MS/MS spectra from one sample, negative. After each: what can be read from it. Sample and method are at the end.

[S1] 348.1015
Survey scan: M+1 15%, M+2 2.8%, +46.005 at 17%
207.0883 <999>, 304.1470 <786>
Tentatively Ampicillin, CC1(C)SC2C(NC(=O)C(N)c3ccccc3)C(=O)N2C1C(=O)O or a related isomer (C16H19N3O4S, [M-H]-). This scan alone may not settle the call. (p = 0.68). Eluted at 672 s. CE 35.
Candidates for C16H19N3O4S [M-H]-, with the chance of each: 68% Ampicillin, CC1(C)SC2C(NC(=O)C(N)c3ccccc3)C(=O)N2C1C(=O)O; 3% Penicillin T, CC1(C)SC2C(NC(=O)Cc3ccc(N)cc3)C(=O)N2C1C(=O)O; 29% other

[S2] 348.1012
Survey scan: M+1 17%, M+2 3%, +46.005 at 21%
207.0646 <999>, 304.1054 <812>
Tentatively Ampicillin, CC1(C)SC2C(NC(=O)C(N)c3ccccc3)C(=O)N2C1C(=O)O or a related isomer (C16H19N3O4S, [M-H]-). (p = 0.61). Eluted at 669 s. CE 35.
Candidates for C16H19N3O4S [M-H]-, with the chance of each: 61% Ampicillin, CC1(C)SC2C(NC(=O)C(N)c3ccccc3)C(=O)N2C1C(=O)O; 39% other

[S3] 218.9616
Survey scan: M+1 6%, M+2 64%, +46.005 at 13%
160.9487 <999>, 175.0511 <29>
Tentatively 2,4-Dichlorophenoxyacetic acid, O=C(O)COc1ccc(Cl)cc1Cl (C8H6Cl2O3, [M-H]-). Some main peaks are unassigned, so the spectrum may be mixed. Eluted at 669 s. CE 35.

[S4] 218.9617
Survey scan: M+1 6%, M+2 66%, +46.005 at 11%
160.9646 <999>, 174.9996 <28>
Ion formula C8H5Cl2O3-; adduct and structure open. This scan alone may not settle the call. Some main peaks are unassigned, so the spectrum may be mixed. Eluted at 672 s. CE 35.

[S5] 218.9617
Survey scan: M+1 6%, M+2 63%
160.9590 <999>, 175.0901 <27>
Ion formula C8H5Cl2O3-; adduct and structure open. Some main peaks are unassigned, so the spectrum may be mixed. Eluted at 676 s. CE 35.

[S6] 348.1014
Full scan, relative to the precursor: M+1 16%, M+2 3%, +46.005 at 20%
207.0661 <999> = C11H11O4-, 304.0469 <836>
Tentatively Ampicillin, CC1(C)SC2C(NC(=O)C(N)c3ccccc3)C(=O)N2C1C(=O)O or a related isomer (C16H19N3O4S, [M-H]-). This scan alone may not settle the call. (p = 0.68). Eluted at 674 s. CE 35.
Candidates for C16H19N3O4S [M-H]-, with the chance of each: 68% Ampicillin, CC1(C)SC2C(NC(=O)C(N)c3ccccc3)C(=O)N2C1C(=O)O; 3% Penicillin T, CC1(C)SC2C(NC(=O)Cc3ccc(N)cc3)C(=O)N2C1C(=O)O; 29% other

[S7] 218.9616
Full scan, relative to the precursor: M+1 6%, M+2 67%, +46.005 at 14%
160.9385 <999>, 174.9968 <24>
Ion formula C8H5Cl2O3-; adduct and structure open. This scan alone may not settle the call. Some main peaks are unassigned, so the spectrum may be mixed. Eluted at 670 s. CE 35.

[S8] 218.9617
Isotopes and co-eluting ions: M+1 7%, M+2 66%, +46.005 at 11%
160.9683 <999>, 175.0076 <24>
Ion formula C8H5Cl2O3-; adduct and structure open. This scan alone may not settle the call. Some main peaks are unassigned, so the spectrum may be mixed. Eluted at 674 s. CE 35.

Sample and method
Listed for the study as a whole: Jatropha curcas, blank sample
Instrument: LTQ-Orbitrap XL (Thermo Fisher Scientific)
Run details: tissue: fruit; isolate: KDRI2022_SE15_JC0003; dev stage: stage 3
Title: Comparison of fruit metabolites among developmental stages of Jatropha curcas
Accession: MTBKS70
